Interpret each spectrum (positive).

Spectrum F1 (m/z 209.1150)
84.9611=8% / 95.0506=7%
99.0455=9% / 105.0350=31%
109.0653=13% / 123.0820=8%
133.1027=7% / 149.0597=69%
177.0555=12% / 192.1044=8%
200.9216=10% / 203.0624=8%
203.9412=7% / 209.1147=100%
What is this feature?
Tentative composition C10H18NaO3+. This spectrum alone may not be enough to confirm it. It comes off at 126 s.

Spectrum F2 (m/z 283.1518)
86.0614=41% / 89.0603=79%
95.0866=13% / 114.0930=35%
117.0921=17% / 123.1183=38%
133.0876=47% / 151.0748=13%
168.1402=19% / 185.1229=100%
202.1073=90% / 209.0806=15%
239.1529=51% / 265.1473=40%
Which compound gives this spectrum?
By mass alone: 89.0603 C4H9O2+. Commonly read as 89.0603 (polyethylene glycol unit), though other structures fit. It comes off at 128 s.

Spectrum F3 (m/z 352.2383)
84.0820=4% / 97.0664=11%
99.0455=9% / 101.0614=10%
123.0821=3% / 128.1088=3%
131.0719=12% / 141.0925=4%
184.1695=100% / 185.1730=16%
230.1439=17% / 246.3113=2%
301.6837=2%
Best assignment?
Ranked ion formulas (unconfirmed): C22H30N3O+ 0.10. It comes off at 123 s.

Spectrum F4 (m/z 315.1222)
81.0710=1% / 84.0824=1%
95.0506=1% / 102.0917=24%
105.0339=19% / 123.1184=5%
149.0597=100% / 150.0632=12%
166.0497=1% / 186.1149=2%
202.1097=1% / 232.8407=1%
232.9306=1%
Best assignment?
Tentative composition C18H19O5+. This ion alone may not settle the call. It comes off at 123 s.
Peak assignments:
- 149.0597 C9H9O2+
- 105.0339 C7H5O+

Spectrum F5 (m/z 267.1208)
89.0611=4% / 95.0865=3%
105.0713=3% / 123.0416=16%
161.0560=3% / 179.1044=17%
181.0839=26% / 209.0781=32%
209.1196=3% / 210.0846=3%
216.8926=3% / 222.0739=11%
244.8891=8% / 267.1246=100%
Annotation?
Not annotated. It comes off at 122 s.

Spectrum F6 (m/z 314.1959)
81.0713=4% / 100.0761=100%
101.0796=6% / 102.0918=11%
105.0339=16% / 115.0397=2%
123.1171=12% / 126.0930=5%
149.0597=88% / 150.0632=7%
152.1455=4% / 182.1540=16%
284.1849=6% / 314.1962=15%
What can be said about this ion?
Tentative composition C16H28NO5+. It comes off at 127 s.
Peak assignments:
- 314.1962 precursor
- 182.1540 C11H20NO+
- 149.0597 C9H9O2+
- 123.1171 C9H15+
- 105.0339 C7H5O+
- 102.0918 C5H12NO+
- 100.0761 C5H10NO+

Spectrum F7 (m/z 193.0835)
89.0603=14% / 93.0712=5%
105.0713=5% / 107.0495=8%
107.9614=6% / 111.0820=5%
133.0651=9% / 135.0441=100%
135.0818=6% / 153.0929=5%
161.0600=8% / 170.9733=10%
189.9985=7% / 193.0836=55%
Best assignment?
Ion formula C9H14NaO3+; adduct and structure open. This ion alone may not settle the call. It comes off at 131 s.

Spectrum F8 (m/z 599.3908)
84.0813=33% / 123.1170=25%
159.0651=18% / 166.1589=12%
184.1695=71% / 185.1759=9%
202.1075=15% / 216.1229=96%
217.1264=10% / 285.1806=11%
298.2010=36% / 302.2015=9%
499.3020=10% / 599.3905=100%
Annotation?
Tentative composition C31H55N2O9+. It comes off at 126 s.
Peak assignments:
- 599.3905 precursor
- 499.3020 C25H43N2O8+
- 298.2010 C16H28NO4+
- 285.1806 C14H25N2O4+
- 216.1229 C10H18NO4+
- 202.1075 C9H16NO4+
- 184.1695 C11H22NO+
- 166.1589 C11H20N+
- 159.0651 C7H11O4+
- 123.1170 C9H15+
- 84.0813 C5H10N+

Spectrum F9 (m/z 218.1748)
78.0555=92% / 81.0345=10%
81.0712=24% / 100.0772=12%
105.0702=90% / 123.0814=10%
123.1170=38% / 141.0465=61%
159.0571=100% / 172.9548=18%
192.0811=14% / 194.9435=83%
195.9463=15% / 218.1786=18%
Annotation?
Ion C11H24NO3+, likely [M+H]+ of C11H23NO3; structure open. Some main peaks are unassigned, so the spectrum may be mixed. It comes off at 119 s.

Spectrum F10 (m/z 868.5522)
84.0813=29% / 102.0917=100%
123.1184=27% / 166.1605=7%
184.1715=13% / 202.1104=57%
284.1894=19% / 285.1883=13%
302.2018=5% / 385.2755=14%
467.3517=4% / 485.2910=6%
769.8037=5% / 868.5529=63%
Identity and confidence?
By mass alone: 102.0917 C5H12NO+, 84.0813 C5H10N+. Commonly read as 84.0813 (lysine or pipecolate immonium), though other structures fit. It comes off at 136 s.

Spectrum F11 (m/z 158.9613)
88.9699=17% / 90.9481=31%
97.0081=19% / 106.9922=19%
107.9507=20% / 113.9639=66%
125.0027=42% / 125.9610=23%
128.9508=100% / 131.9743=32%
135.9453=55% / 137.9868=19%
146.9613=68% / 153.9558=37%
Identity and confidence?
Likely inorganic or metal-containing ion. It comes off at 123 s.

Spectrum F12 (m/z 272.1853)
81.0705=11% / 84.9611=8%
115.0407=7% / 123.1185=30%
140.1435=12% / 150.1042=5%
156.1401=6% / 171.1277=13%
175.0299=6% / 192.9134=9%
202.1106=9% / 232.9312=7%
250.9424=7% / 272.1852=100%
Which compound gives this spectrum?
Ion formula C14H26NO4+; adduct and structure open. A better scan would help confirm this. It comes off at 117 s.

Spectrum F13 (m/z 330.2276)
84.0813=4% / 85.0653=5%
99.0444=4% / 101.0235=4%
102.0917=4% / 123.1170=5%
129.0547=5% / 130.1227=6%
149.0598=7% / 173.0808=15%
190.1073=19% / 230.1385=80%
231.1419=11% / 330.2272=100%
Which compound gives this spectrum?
Ion C17H32NO5+, likely [M+H]+ of C17H31NO5; structure open. It comes off at 122 s.
Peak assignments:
- 330.2272 precursor
- 230.1385 C11H20NO4+
- 190.1073 C8H16NO4+
- 173.0808 C8H13O4+
- 149.0598 C9H9O2+
- 130.1227 C7H16NO+
- 129.0547 C6H9O3+
- 123.1170 C9H15+
- 102.0917 C5H12NO+
- 101.0235 C4H5O3+
- 99.0444 C5H7O2+
- 85.0653 C5H9O+
- 84.0813 C5H10N+
Ranked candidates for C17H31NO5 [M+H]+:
- CCOC(=O)CCC(=O)OCCN1C(C)(C)CC(O)CC1(C)C (in silico) (15%)
- CCOC(=O)CCC(=O)OC(C)N1C(C)(C)CC(O)CC1(C)C (9%)
- none of these (76%)

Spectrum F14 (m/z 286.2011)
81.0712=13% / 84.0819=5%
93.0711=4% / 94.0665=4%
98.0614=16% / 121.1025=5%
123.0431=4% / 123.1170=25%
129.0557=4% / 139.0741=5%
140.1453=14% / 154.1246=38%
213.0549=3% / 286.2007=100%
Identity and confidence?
Tentative composition C15H28NO4+. It comes off at 140 s.

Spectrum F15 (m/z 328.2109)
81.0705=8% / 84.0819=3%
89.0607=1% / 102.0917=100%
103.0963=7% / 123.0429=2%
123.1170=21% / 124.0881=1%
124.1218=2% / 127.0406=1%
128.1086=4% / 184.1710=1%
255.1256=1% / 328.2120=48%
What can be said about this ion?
By mass alone: 123.1170 C9H15+, 102.0917 C5H12NO+, 81.0705 C6H9+. Ranked ion formulas (unconfirmed): C17H30NO5+ 0.31. It comes off at 140 s.

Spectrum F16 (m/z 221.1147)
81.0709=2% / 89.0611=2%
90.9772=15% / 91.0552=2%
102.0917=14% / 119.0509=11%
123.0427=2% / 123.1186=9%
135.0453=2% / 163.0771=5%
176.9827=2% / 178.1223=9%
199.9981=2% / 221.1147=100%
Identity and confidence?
Tentative composition C11H18NaO3+. This ion alone may not settle the call. It comes off at 134 s.

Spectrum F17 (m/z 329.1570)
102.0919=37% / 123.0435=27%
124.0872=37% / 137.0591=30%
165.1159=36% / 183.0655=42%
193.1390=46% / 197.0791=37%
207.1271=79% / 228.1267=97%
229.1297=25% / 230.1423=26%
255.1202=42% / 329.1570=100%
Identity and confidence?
By mass alone: 124.0872 C6H10N3+, 102.0919 C5H12NO+. It comes off at 127 s.

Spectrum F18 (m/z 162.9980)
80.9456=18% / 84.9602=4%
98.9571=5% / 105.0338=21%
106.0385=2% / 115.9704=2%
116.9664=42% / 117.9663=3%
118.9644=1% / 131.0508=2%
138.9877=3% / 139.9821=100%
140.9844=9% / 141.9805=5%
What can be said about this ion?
Likely inorganic or metal-containing ion. It comes off at 137 s.

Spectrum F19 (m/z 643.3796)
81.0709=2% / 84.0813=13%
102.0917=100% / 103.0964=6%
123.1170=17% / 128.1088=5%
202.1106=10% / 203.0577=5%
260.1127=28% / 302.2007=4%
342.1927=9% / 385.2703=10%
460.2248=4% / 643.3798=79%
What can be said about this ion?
By mass alone: 123.1170 C9H15+, 102.0917 C5H12NO+, 84.0813 C5H10N+. Ranked ion formulas (unconfirmed): C32H55N2O11+ 0.17. It comes off at 122 s.

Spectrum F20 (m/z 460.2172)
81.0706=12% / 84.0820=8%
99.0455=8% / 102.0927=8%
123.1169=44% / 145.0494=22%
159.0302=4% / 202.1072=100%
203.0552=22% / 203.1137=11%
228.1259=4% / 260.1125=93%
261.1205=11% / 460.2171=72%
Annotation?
Tentative composition C21H34NO10+. It comes off at 118 s.
Peak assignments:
- 460.2171 precursor
- 260.1125 C11H18NO6+
- 203.0552 C8H11O6+
- 202.1072 C9H16NO4+
- 145.0494 C6H9O4+
- 123.1169 C9H15+
- 84.0820 C5H10N+
- 81.0706 C6H9+
Ranked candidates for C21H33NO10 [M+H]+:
- CC1(C)CC(OC(=O)CCC(=O)O)CC(C)(C)N1CCOC(=O)CCC(=O)OCC(=O)O (in silico) (11%)
- none of these (89%)

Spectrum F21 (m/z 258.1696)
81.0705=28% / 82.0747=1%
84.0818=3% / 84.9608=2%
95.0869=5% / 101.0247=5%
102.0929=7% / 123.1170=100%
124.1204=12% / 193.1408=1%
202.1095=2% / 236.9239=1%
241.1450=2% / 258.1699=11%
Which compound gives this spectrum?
Tentative composition C13H24NO4+. This ion alone may not settle the call. It comes off at 138 s.
Peak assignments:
- 258.1699 precursor
- 123.1170 C9H15+
- 81.0705 C6H9+

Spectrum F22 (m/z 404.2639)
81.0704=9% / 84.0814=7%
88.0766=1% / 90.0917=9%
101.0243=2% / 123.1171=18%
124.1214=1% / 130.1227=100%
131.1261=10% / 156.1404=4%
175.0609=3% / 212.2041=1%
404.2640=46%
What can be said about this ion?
Tentative composition C20H38NO7+. It comes off at 138 s.
Peak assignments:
- 404.2640 precursor
- 130.1227 C7H16NO+
- 123.1171 C9H15+
- 90.0917 C4H12NO+
- 84.0814 C5H10N+
- 81.0704 C6H9+

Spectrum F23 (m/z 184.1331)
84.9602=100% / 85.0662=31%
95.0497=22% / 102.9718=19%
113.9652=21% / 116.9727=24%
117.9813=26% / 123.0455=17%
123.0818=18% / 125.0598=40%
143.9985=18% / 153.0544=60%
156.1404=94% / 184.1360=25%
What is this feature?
Ion formula C10H18NO2+; adduct and structure open. Some main peaks are unassigned, so the spectrum may be mixed. It comes off at 118 s.

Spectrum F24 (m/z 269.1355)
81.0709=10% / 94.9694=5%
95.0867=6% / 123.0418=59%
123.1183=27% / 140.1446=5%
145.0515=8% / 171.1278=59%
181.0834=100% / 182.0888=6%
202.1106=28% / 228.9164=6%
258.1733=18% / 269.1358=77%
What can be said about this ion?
Tentative composition C12H22NaO5+. This ion alone may not settle the call. It comes off at 121 s.
Peak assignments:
- 269.1358 precursor
- 181.0834 C8H14NaO3+ loss of C4H8O2
- 123.0418 C5H8NaO2+
- 95.0867 C7H11+
- 81.0709 C6H9+

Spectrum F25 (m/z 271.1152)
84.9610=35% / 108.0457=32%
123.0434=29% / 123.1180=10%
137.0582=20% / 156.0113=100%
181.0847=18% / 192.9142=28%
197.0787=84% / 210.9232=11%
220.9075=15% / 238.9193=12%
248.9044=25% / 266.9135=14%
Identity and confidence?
No confident match or formula. It comes off at 140 s.

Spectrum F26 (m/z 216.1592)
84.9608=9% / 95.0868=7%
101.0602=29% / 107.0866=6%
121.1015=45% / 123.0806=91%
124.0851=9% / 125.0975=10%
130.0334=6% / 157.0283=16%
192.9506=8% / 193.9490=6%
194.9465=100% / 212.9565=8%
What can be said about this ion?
Ion C11H22NO3+, likely [M+NH4]+ of C11H18O3; structure open. It comes off at 135 s.
Peak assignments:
- 123.0806 C8H11O+ loss of C3H11NO2
- 121.1015 C9H13+ loss of C2H9NO3
- 107.0866 C8H11+
- 101.0602 C5H9O2+

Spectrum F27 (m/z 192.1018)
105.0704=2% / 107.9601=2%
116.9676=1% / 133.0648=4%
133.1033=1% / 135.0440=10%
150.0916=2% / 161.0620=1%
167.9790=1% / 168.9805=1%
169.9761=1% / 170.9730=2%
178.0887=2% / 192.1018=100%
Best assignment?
Ion formula C11H14NO2+; adduct and structure open. A better scan would help confirm this. It comes off at 118 s.
Peak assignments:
- 192.1018 precursor
- 150.0916 C9H12NO+ loss of C2H2O
- 135.0440 C8H7O2+ loss of C3H7N
- 133.0648 C9H9O+ loss of C2H5NO
- 105.0704 C8H9+ loss of C3H5NO2

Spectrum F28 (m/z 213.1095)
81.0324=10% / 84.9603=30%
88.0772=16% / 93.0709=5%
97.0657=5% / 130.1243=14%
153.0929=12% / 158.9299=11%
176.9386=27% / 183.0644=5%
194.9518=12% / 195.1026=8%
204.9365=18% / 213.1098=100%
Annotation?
Unknown. It comes off at 135 s.

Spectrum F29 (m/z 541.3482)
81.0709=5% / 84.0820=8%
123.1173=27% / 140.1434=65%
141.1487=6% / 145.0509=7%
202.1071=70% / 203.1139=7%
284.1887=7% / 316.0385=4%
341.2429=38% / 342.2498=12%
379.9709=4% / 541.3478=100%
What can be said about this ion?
Tentative composition C28H49N2O8+. It comes off at 119 s.
Peak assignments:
- 541.3478 precursor
- 202.1071 C9H16NO4+
- 145.0509 C6H9O4+
- 140.1434 C9H18N+
- 123.1173 C9H15+
- 84.0820 C5H10N+
- 81.0709 C6H9+

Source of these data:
Source: Homo sapiens
MS platform: Q Exactive
Preparation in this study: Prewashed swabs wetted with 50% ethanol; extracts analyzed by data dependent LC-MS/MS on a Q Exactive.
Material: skin and surface swab
Extract: 50% ethanol swab
Title: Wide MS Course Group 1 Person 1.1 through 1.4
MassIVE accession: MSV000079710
